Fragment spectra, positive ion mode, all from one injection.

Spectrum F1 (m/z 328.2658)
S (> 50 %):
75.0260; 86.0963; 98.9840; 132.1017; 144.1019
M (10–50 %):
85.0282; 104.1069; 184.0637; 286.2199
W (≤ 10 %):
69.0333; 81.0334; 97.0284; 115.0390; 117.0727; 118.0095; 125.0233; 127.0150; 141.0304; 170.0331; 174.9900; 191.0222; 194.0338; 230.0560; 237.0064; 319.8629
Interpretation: Precursor loses C3H6 to 286.2199. Fragments with one fitting formula: 104.1069 C5H14NO+, 86.0963 C5H12N+, 85.0282 C4H5O2+. Possible markers: 86.0963 (leucine or isoleucine immonium). RT 1.6 min.

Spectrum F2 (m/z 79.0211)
S (> 50 %):
63.9978; 79.0211 [C2H7OS+ (precursor)]
M (10–50 %):
61.0108 [C2H5S+]
W (≤ 10 %):
56.9650; 62.0186
Interpretation: Best structure, with high confidence: Dimethyl sulfoxide, C[S+](C)[O-] (C2H6OS, [M+H]+). RT 1.7 min.
Possible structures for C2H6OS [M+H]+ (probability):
Dimethyl sulfoxide, C[S+](C)[O-]: 90%
something else: 10%

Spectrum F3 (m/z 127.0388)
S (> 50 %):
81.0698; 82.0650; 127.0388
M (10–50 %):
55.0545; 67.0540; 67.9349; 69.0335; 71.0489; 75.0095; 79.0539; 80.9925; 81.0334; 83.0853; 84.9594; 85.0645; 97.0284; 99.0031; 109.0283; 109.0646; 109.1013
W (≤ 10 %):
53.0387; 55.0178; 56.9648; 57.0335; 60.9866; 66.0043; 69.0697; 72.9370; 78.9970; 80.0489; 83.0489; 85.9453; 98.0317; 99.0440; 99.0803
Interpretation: The ion is C6H7O3+. This scan alone may not settle the call. Much of the strong signal is not assigned to this ion. RT 1.7 min.

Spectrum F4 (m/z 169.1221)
S (> 50 %):
89.0596; 93.0698 [C7H9+]; 107.0853 [C8H11+]; 123.1164 [C9H15+]
M (10–50 %):
57.0335 [C3H5O+]; 69.0335 [C4H5O+]; 74.0599; 81.0697 [C6H9+]; 95.0854 [C7H11+]; 96.9610; 99.0440 [C5H7O2+]; 105.0697 [C8H9+]; 107.9597; 109.0286; 109.0646 [C7H9O+]; 109.1015 [C8H13+]; 111.0804 [C7H11O+]; 113.9637; 128.9505; 133.1010 [C10H13+]; 135.0654; 141.0543; 151.0395; 151.0967; 151.1119 [C10H15O+]
W (≤ 10 %):
69.0697 [C5H9+]; 71.0490 [C4H7O+]; 79.0541 [C6H7+]; 90.0626; 93.0332; 98.9753; 108.0886; 111.0205; 117.0543; 123.0802 [C8H11O+]; 125.0596 [C7H9O2+]
Interpretation: Likely formula C10H16O2 ([M+H]+, ion C10H17O2+). RT 1.7 min.

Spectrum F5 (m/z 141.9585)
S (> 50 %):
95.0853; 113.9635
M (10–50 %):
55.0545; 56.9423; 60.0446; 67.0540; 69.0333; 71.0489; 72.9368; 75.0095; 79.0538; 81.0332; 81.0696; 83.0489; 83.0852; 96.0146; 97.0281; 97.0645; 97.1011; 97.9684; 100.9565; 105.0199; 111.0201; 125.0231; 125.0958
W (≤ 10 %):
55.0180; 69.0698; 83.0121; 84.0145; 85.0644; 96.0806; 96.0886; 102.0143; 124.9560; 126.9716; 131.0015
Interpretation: Probably not a sample metabolite as such: iron adduct ion, FeC3H4NO2+. RT 1.5 min.

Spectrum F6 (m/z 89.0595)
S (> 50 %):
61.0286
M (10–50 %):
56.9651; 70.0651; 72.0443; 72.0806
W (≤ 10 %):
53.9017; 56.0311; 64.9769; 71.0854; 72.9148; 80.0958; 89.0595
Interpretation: Precursor loses C2H4 to 61.0286. Fragments with one fitting formula: 61.0286 C2H5O2+. RT 1.5 min.

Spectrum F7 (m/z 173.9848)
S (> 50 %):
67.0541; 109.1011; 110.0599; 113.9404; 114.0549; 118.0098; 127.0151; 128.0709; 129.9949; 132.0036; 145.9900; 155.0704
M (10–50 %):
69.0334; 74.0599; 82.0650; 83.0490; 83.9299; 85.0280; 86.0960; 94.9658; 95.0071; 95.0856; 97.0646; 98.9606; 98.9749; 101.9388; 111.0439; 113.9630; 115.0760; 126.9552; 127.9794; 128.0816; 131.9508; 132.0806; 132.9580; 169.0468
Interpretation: Probably not a sample metabolite as such: iron adduct ion, FeC4H8NO3+. This scan alone may not settle the call. RT 1.7 min.

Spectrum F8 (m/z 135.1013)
S (> 50 %):
73.0647 [C4H9O+ (piece *CCOCC)]
M (10–50 %):
57.0338 [C3H5O+]; 69.0335 [C4H5O+]; 74.0236; 89.0596 [C4H9O2+]
W (≤ 10 %):
59.0492; 61.0286; 71.0126; 71.0490 [C4H7O+]; 73.0284 [C3H5O2+]; 74.0680; 88.0391; 99.0439; 107.0490; 117.0910; 118.0317
Interpretation: [M+H]+ of C6H14O3, probably 2-(2-Ethoxyethoxy)ethanol, CCOCCOCCO. RT 1.5 min.
Possible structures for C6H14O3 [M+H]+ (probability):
2-(2-Ethoxyethoxy)ethanol, CCOCCOCCO: 76%
something else: 24%

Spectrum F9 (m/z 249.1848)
S (> 50 %):
161.0958 [C11H13O+]
M (10–50 %):
118.0775 [C9H10+•]; 138.0547
W (≤ 10 %):
72.0807; 126.0550; 133.0644; 133.1010; 144.0656; 147.9900; 150.0680; 158.0125; 160.1248; 162.0989; 176.1194; 232.0969
Interpretation: Likely formula C16H24O2 ([M+H]+, ion C16H25O2+). RT 1.7 min.

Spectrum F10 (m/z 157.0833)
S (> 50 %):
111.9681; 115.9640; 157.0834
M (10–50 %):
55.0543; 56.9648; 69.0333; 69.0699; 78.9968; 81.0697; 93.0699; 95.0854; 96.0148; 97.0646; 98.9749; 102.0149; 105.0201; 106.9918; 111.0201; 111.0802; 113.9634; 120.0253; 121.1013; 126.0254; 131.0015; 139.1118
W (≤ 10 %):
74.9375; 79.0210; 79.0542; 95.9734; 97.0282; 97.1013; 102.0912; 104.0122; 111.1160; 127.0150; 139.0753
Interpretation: Best ion formula, uncertain: C6H14NaO3+. This scan alone may not settle the call. Much of the strong signal is not assigned to this ion. RT 1.6 min.

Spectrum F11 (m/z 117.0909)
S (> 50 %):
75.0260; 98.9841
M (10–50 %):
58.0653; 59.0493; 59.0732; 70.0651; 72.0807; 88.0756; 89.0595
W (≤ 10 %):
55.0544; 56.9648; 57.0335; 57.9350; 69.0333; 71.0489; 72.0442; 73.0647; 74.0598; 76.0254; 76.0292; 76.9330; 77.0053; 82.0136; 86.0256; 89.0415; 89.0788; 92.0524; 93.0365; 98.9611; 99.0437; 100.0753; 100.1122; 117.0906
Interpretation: Precursor loses C2H4 to 89.0595. Fragments with one fitting formula: 89.0595 C4H9O2+, 88.0756 C4H10NO+, 72.0807 C4H10N+, 71.0489 C4H7O+, 70.0651 C4H8N+, 59.0493 C3H7O+, 58.0653 C3H8N+. Possible markers: 89.0595 (polyethylene glycol unit). RT 1.7 min.

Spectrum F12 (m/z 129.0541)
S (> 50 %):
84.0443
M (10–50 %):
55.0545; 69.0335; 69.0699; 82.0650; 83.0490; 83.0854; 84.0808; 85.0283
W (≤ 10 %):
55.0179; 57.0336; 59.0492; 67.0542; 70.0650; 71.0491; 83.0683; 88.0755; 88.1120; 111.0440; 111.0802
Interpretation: Precursor loses CH2O2 to 83.0490, C2H4O2 to 69.0335, C2H2O3 to 55.0545. Fragments with one fitting formula: 85.0283 C4H5O2+, 84.0443 C4H6NO+, 83.0490 C5H7O+, 71.0491 C4H7O+, 69.0699 C5H9+, 69.0335 C4H5O+, 57.0336 C3H5O+, 55.0545 C4H7+. Possible markers: 84.0443 (glutamate or glutamine fragment). RT 1.6 min.

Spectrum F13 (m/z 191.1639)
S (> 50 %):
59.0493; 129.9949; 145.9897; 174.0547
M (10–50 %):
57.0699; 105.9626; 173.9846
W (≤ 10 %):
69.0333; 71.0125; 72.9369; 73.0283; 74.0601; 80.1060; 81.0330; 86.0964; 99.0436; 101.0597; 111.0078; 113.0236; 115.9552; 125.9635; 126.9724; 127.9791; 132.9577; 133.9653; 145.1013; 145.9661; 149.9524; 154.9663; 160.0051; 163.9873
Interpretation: Likely formula C10H22O3 ([M+H]+, ion C10H23O3+). Much of the strong signal is not assigned to this ion. RT 1.7 min.

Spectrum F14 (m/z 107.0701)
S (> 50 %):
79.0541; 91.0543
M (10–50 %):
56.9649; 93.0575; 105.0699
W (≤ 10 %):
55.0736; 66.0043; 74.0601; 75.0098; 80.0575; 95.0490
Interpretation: The ion is C4H11O3+. Much of the strong signal is not assigned to this ion. RT 1.7 min.

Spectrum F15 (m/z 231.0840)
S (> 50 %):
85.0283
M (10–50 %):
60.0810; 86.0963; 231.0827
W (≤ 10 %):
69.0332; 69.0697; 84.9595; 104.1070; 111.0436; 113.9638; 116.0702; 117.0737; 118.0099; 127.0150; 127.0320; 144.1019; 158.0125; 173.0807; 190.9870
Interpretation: Fragments with one fitting formula: 60.0810 C3H10N+. RT 1.6 min.

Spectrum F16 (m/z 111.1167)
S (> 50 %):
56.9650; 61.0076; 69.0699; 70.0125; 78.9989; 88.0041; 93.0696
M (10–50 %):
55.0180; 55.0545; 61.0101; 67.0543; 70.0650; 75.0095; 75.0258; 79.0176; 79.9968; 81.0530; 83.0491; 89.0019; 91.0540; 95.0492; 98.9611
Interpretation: Precursor loses C3H6 to 69.0699, C4H8 to 55.0545. Fragments with one fitting formula: 69.0699 C5H9+, 67.0543 C5H7+, 55.0545 C4H7+. RT 1.6 min.

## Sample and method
Listed for the study as a whole: Aspergillaceae sp., Meruliaceae sp.
MS platform: Q Exactive Plus
Sample metadata: extract: ethanol swab extract; material: surface swab of wetted wood coupon (microbial growth); method: reverse phase LC-MS/MS, Q Exactive Plus
Study: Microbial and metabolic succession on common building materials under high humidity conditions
